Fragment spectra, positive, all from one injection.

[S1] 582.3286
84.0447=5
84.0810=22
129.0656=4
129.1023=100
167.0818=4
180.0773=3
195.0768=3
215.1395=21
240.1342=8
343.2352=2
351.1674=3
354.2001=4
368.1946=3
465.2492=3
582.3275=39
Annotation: Low-mass fragments fit 129.1023 C6H13N2O+, 84.0810 C5H10N+. Commonly read as 84.0810 (lysine or pipecolate immonium), though other structures fit. RT = 51 s

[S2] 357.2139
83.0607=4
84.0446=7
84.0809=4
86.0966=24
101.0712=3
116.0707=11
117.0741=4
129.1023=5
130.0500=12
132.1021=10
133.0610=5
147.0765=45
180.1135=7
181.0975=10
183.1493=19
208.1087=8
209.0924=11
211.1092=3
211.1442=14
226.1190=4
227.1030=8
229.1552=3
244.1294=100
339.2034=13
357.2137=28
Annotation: Tentatively Ile-Pro-Gln, CCC(C)C(N)C(=O)N1CCCC1C(=O)NC(CCC(N)=O)C(=O)O or a related isomer (C16H28N4O5, [M+H]+). (p = 0.51). RT = 52 s.
Annotated peaks: m/z 357.2137 C16H29N4O5+ (precursor); m/z 339.2034 C16H27N4O4+ loss of H2O; m/z 244.1294 C10H18N3O4+ loss of C6H11NO; m/z 227.1030 C10H15N2O4+ loss of C6H14N2O; m/z 211.1442 C11H19N2O2+ loss of C5H10N2O3; m/z 209.0924 C10H13N2O3+ loss of C6H16N2O2; m/z 208.1087 C10H14N3O2+ loss of C6H15NO3; m/z 183.1493 C10H19N2O+ loss of C6H10N2O4; m/z 181.0975 C9H13N2O2+ loss of C7H16N2O3; m/z 180.1135 C9H14N3O+ loss of C7H15NO4; m/z 147.0765 C5H11N2O3+; m/z 133.0610 C4H9N2O3+; m/z 132.1021 C6H14NO2+; m/z 130.0500 C5H8NO3+; m/z 129.1023 C6H13N2O+; m/z 116.0707 C5H10NO2+; m/z 86.0966 C5H12N+; m/z 84.0809 C5H10N+; m/z 84.0446 C4H6NO+
Chance of each structure for C16H28N4O5 [M+H]+: Ile-Pro-Gln, CCC(C)C(N)C(=O)N1CCCC1C(=O)NC(CCC(N)=O)C(=O)O: 0.13; Leu-Pro-Gln, CC(C)CC(N)C(=O)N1CCCC1C(=O)NC(CCC(N)=O)C(=O)O: 0.12; something else: 0.75

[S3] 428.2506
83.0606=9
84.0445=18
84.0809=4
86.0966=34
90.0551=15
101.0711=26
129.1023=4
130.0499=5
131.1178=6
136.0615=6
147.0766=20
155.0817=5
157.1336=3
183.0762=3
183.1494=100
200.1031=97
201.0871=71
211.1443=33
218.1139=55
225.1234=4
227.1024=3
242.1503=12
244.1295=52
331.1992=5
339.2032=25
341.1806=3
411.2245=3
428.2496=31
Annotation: Tentatively CC(C)CC(NC(=O)C1CCCN1)C(=O)NC(CCC(N)=O)C(=O)NC(C)C(=O)O or a related isomer (C19H33N5O6, [M+H]+). Class: Polypeptides. (p = 0.53). RT = 53 s.
Annotated peaks: m/z 428.2496 C19H34N5O6+ (precursor); m/z 339.2032 C16H27N4O4+ loss of C3H7NO2; m/z 244.1295 C10H18N3O4+ loss of C9H16N2O2; m/z 242.1503 C11H20N3O3+ loss of C8H14N2O3; m/z 218.1139 C8H16N3O4+; m/z 211.1443 C11H19N2O2+; m/z 201.0871 C8H13N2O4+; m/z 200.1031 C8H14N3O3+; m/z 183.1494 C10H19N2O+; m/z 155.0817 C7H11N2O2+; m/z 147.0766 C5H11N2O3+; m/z 131.1178 C6H15N2O+; m/z 130.0499 C5H8NO3+; m/z 129.1023 C6H13N2O+; m/z 101.0711 C4H9N2O+; m/z 90.0551 C3H8NO2+; m/z 86.0966 C5H12N+; m/z 84.0809 C5H10N+; m/z 84.0445 C4H6NO+; m/z 83.0606 C4H7N2+
Chance of each structure for C19H33N5O6 [M+H]+: CC(C)CC(NC(=O)C1CCCN1)C(=O)NC(CCC(N)=O)C(=O)NC(C)C(=O)O: 0.32; CCC(C)C(NC(=O)C1CCCN1)C(=O)NC(CCC(N)=O)C(=O)NC(C)C(=O)O: 0.25; something else: 0.43

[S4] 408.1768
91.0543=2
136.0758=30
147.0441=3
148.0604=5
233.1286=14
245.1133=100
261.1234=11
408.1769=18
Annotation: [M+H]+ of C19H25N3O7; probably Tyr-Pro-Glu, NC(Cc1ccc(O)cc1)C(=O)N1CCCC1C(=O)NC(CCC(=O)O)C(=O)O or a near isomer. Class: Polypeptides. (p = 0.77). RT = 53 s.
Annotated peaks: m/z 408.1769 C19H26N3O7+ (precursor); m/z 261.1234 C14H17N2O3+ loss of C5H9NO4; m/z 245.1133 C10H17N2O5+ loss of C9H9NO2; m/z 233.1286 C13H17N2O2+ loss of C6H9NO5; m/z 148.0604 C5H10NO4+; m/z 136.0758 C8H10NO+
Chance of each structure for C19H25N3O7 [M+H]+: Tyr-Pro-Glu, NC(Cc1ccc(O)cc1)C(=O)N1CCCC1C(=O)NC(CCC(=O)O)C(=O)O: 0.77; something else: 0.23

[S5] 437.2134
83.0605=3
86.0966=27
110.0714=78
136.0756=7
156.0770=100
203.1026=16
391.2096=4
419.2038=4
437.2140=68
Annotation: Tentative composition C19H29N6O6+. A better scan would help confirm this. (p = 0.58). RT = 55 s.
Annotated peaks: m/z 437.2140 C19H29N6O6+ (precursor); m/z 203.1026 C8H15N2O4+; m/z 156.0770 C6H10N3O2+; m/z 136.0756 C8H10NO+; m/z 110.0714 C5H8N3+; m/z 86.0966 C5H12N+

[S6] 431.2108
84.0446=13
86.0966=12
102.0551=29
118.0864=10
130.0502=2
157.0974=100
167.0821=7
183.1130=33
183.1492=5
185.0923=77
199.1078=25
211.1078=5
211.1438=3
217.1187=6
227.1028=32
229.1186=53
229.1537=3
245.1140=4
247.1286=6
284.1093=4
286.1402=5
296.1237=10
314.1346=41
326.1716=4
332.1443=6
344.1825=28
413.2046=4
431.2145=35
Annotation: Low-mass fragments fit 167.0821 C8H11N2O2+, 157.0974 C7H13N2O2+, 118.0864 C5H12NO2+, 102.0551 C4H8NO2+, 86.0966 C5H12N+, 84.0446 C4H6NO+. RT = 56 s

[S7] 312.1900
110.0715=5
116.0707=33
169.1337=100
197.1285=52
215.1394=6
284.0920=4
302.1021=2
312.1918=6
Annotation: Ranked ion formulas (unconfirmed): C13H27N3NaO4+ 0.08. Low-mass fragments fit 169.1337 C9H17N2O+, 116.0707 C5H10NO2+. RT = 57 s

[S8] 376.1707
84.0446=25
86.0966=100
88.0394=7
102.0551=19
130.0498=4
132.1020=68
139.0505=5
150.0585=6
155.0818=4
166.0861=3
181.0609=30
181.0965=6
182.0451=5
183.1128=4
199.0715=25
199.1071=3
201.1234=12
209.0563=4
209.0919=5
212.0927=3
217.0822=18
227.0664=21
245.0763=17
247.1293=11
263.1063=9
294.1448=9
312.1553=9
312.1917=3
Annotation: Tentatively Glu-Asp-Ile, CCC(C)C(NC(=O)C(CC(=O)O)NC(=O)C(N)CCC(=O)O)C(=O)O or a related isomer (C15H25N3O8, [M+H]+). Class: Polypeptides. (p = 0.52). RT = 57 s.
Annotated peaks: m/z 312.1553 C14H22N3O5+ loss of CH2O2 + H2O; m/z 294.1448 C14H20N3O4+ loss of CH6O4; m/z 247.1293 C10H19N2O5+ loss of C5H7NO3; m/z 245.0763 C9H13N2O6+ loss of C6H13NO2; m/z 227.0664 C9H11N2O5+ loss of C6H15NO3; m/z 217.0822 C8H13N2O5+ loss of C7H13NO3; m/z 209.0919 C10H13N2O3+ loss of C5H13NO5; m/z 201.1234 C9H17N2O3+ loss of C6H9NO5; m/z 199.0715 C8H11N2O4+ loss of C7H15NO4; m/z 182.0451 C8H8NO4+ loss of C7H18N2O4; m/z 181.0965 C9H13N2O2+ loss of C6H13NO6; m/z 181.0609 C8H9N2O3+ loss of C7H17NO5; m/z 155.0818 C7H11N2O2+; m/z 139.0505 C6H7N2O2+; m/z 132.1020 C6H14NO2+; m/z 130.0498 C5H8NO3+; m/z 102.0551 C4H8NO2+; m/z 88.0394 C3H6NO2+; m/z 86.0966 C5H12N+; m/z 84.0446 C4H6NO+
Chance of each structure for C15H25N3O8 [M+H]+: Glu-Asp-Ile, CCC(C)C(NC(=O)C(CC(=O)O)NC(=O)C(N)CCC(=O)O)C(=O)O: 0.28; Glu-Asp-Leu, CC(C)CC(NC(=O)C(CC(=O)O)NC(=O)C(N)CCC(=O)O)C(=O)O: 0.05; something else: 0.67

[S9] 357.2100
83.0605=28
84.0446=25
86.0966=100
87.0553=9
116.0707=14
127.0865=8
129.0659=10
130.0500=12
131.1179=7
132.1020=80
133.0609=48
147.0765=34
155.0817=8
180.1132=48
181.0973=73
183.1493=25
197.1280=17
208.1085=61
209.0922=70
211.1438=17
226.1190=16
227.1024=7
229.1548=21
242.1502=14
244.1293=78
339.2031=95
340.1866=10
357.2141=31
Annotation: Low-mass fragments fit 155.0817 C7H11N2O2+, 147.0765 C5H11N2O3+, 132.1020 C6H14NO2+, 131.1179 C6H15N2O+, 130.0500 C5H8NO3+, 129.0659 C5H9N2O2+, 127.0865 C6H11N2O+, 116.0707 C5H10NO2+, 87.0553 C3H7N2O+, 86.0966 C5H12N+, 84.0446 C4H6NO+, 83.0605 C4H7N2+. Commonly read as 86.0966 (leucine or isoleucine immonium), 84.0446 (glutamate or glutamine fragment), though other structures fit. RT = 58 s

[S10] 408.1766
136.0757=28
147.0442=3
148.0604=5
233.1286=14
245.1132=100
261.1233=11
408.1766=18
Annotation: [M+H]+ of C19H25N3O7; probably Tyr-Pro-Glu, NC(Cc1ccc(O)cc1)C(=O)N1CCCC1C(=O)NC(CCC(=O)O)C(=O)O or a near isomer. Class: Polypeptides. (p = 0.77). RT = 59 s.
Annotated peaks: m/z 408.1766 C19H26N3O7+ (precursor); m/z 261.1233 C14H17N2O3+ loss of C5H9NO4; m/z 245.1132 C10H17N2O5+ loss of C9H9NO2; m/z 233.1286 C13H17N2O2+ loss of C6H9NO5; m/z 148.0604 C5H10NO4+; m/z 136.0757 C8H10NO+
Chance of each structure for C19H25N3O7 [M+H]+: Tyr-Pro-Glu, NC(Cc1ccc(O)cc1)C(=O)N1CCCC1C(=O)NC(CCC(=O)O)C(=O)O: 0.77; something else: 0.23

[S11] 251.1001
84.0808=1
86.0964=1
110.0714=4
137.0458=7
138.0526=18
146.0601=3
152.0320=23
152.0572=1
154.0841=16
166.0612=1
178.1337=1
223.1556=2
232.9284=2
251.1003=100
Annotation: Likely formula C10H16N2O4 ([M+Na]+, ion C10H16N2NaO4+). Class: Carboxylic acids and derivatives. (p = 0.79). RT = 60 s.
Annotated peaks: m/z 251.1003 C10H16N2NaO4+ (precursor); m/z 154.0841 C6H13NNaO2+ loss of C4H3NO2; m/z 152.0320 C5H7NNaO3+ loss of C5H9NO; m/z 146.0601 C9H8NO+ loss of CH8NNaO3; m/z 138.0526 C5H9NNaO2+ loss of C5H7NO2

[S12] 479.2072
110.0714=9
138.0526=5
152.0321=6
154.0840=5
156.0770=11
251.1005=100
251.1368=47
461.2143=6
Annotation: Low-mass fragments fit 156.0770 C6H10N3O2+, 110.0714 C5H8N3+. RT = 61 s

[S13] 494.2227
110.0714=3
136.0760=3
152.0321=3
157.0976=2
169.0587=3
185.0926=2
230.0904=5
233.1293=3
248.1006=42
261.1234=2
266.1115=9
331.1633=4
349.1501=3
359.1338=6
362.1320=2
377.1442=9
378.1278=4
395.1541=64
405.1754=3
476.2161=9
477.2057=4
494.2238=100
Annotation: Likely formula C20H33N5O8 ([M+Na]+, ion C20H33N5NaO8+). (p = 0.81). RT = 61 s.
Annotated peaks: m/z 494.2238 C20H33N5NaO8+ (precursor); m/z 405.1754 C17H26N4NaO6+ loss of C3H7NO2; m/z 395.1541 C15H24N4NaO7+ loss of C5H9NO; m/z 378.1278 C15H21N3NaO7+ loss of C5H12N2O; m/z 377.1442 C15H22N4NaO6+ loss of C5H11NO2; m/z 359.1338 C15H20N4NaO5+ loss of C5H13NO3; m/z 331.1633 C16H24N2NaO4+ loss of C4H9N3O4; m/z 266.1115 C10H17N3NaO4+; m/z 248.1006 C10H15N3NaO3+; m/z 230.0904 C10H13N3NaO2+; m/z 169.0587 C5H10N2NaO3+; m/z 152.0321 C5H7NNaO3+; m/z 136.0760 C8H10NO+; m/z 110.0714 C5H8N3+

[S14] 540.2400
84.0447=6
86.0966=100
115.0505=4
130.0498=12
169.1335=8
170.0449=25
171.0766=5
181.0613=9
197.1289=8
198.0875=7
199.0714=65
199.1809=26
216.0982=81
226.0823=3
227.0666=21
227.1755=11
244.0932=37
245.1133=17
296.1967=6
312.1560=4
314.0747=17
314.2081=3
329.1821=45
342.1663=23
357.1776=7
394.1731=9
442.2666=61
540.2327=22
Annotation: Low-mass fragments fit 171.0766 C7H11N2O3+, 169.1335 C9H17N2O+, 130.0498 C5H8NO3+, 86.0966 C5H12N+, 84.0447 C4H6NO+. Commonly read as 86.0966 (leucine or isoleucine immonium), though other structures fit. RT = 62 s

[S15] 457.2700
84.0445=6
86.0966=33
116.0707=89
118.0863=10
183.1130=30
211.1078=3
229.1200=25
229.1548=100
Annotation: Low-mass fragments fit 118.0863 C5H12NO2+, 116.0707 C5H10NO2+, 86.0966 C5H12N+, 84.0445 C4H6NO+. Commonly read as 86.0966 (leucine or isoleucine immonium), though other structures fit. RT = 62 s

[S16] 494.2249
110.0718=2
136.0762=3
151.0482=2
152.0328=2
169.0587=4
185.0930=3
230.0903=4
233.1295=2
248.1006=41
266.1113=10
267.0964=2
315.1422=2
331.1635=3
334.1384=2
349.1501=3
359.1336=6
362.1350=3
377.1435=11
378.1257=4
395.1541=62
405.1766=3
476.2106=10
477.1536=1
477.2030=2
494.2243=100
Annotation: Likely formula C20H33N5O8 ([M+Na]+, ion C20H33N5NaO8+). A better scan would help confirm this. (p = 0.76). RT = 62 s.
Annotated peaks: m/z 494.2243 C20H33N5NaO8+ (precursor); m/z 476.2106 C20H31N5NaO7+ loss of H2O; m/z 405.1766 C19H25N4O6+ loss of CH8NNaO2; m/z 395.1541 C15H24N4NaO7+ loss of C5H9NO; m/z 377.1435 C15H22N4NaO6+ loss of C5H11NO2; m/z 362.1350 C17H20N3O6+ loss of C3H13N2NaO2; m/z 359.1336 C15H20N4NaO5+ loss of C5H13NO3; m/z 331.1635 C16H24N2NaO4+ loss of C4H9N3O4; m/z 266.1113 C10H17N3NaO4+; m/z 248.1006 C10H15N3NaO3+; m/z 230.0903 C10H13N3NaO2+; m/z 169.0587 C5H10N2NaO3+; m/z 136.0762 C8H10NO+

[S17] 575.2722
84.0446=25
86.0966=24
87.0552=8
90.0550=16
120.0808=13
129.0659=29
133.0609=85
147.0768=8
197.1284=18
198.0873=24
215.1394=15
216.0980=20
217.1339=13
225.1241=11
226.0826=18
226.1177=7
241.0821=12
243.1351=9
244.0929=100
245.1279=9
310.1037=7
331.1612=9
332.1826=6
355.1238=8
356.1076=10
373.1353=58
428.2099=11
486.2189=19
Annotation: Ranked ion formulas (unconfirmed): C28H39N4O9+ 0.16. Low-mass fragments fit 147.0768 C5H11N2O3+, 129.0659 C5H9N2O2+, 120.0808 C8H10N+, 90.0550 C3H8NO2+, 87.0552 C3H7N2O+, 86.0966 C5H12N+, 84.0446 C4H6NO+. Commonly read as 86.0966 (leucine or isoleucine immonium), 84.0446 (glutamate or glutamine fragment), though other structures fit. RT = 62 s

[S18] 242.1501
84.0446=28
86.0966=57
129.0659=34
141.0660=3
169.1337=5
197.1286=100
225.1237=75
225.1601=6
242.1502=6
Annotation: Tentatively CC(C)CC1NC(=O)C(CCC(N)=O)NC1=O or a related isomer (C11H19N3O3, [M+H]+). Class: Carboxylic acids and derivatives. (p = 0.52). RT = 63 s.
Annotated peaks: m/z 242.1502 C11H20N3O3+ (precursor); m/z 225.1237 C11H17N2O3+ loss of NH3; m/z 197.1286 C10H17N2O2+ loss of CH3NO; m/z 169.1337 C9H17N2O+ loss of C2H3NO2; m/z 129.0659 C5H9N2O2+ loss of C6H11NO; m/z 86.0966 C5H12N+ loss of C6H8N2O3; m/z 84.0446 C4H6NO+ loss of C7H14N2O2
Chance of each structure for C11H19N3O3 [M+H]+: CC(C)CC1NC(=O)C(CCC(N)=O)NC1=O: 0.38; 3-(5-butan-2-yl-3,6-dioxopiperazin-2-yl)propanamide, CCC(C)C1NC(=O)C(CCC(N)=O)NC1=O (in silico): 0.03; something else: 0.59

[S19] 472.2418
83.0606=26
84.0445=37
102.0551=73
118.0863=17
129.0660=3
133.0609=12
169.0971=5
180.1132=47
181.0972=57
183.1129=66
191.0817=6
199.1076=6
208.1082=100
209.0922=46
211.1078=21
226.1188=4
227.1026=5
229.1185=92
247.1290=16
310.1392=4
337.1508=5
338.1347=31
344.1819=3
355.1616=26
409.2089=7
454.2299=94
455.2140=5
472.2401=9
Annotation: Likely formula C20H33N5O8 ([M+H]+, ion C20H34N5O8+). (p = 0.72). RT = 63 s.
Annotated peaks: m/z 472.2401 C20H34N5O8+ (precursor); m/z 455.2140 C20H31N4O8+ loss of NH3; m/z 454.2299 C20H32N5O7+ loss of H2O; m/z 409.2089 C19H29N4O6+ loss of CH5NO2; m/z 355.1616 C15H23N4O6+ loss of C5H11NO2; m/z 338.1347 C15H20N3O6+ loss of C5H14N2O2; m/z 337.1508 C15H21N4O5+ loss of C5H13NO3; m/z 247.1290 C10H19N2O5+; m/z 229.1185 C10H17N2O4+; m/z 227.1026 C10H15N2O4+; m/z 226.1188 C10H16N3O3+; m/z 211.1078 C10H15N2O3+; m/z 209.0922 C10H13N2O3+; m/z 208.1082 C10H14N3O2+; m/z 199.1076 C9H15N2O3+; m/z 191.0817 C10H11N2O2+; m/z 183.1129 C9H15N2O2+; m/z 181.0972 C9H13N2O2+; m/z 180.1132 C9H14N3O+; m/z 169.0971 C8H13N2O2+; m/z 133.0609 C4H9N2O3+; m/z 118.0863 C5H12NO2+; m/z 102.0551 C4H8NO2+; m/z 84.0445 C4H6NO+; m/z 83.0606 C4H7N2+
Chance of each structure for C20H33N5O8 [M+H]+: CC(C)C(NC(=O)C(CCC(=O)O)NC(=O)C1CCCN1C(=O)C(N)CCC(N)=O)C(=O)O (in silico): 0.13; CC(C)C(NC(=O)C(CCC(=O)O)NC(=O)C(CCC(N)=O)NC(=O)C1CCCN1)C(=O)O (in silico): 0.03; something else: 0.84

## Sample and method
The study covers: Pseudomonas, Bacillus
Acquired on: Q Exactive
Study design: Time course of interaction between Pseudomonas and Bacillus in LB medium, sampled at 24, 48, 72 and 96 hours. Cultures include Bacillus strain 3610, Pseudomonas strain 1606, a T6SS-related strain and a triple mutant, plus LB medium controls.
Time: 96 hours
Medium: LB
Data set: Pseud Bac timecourse
MassIVE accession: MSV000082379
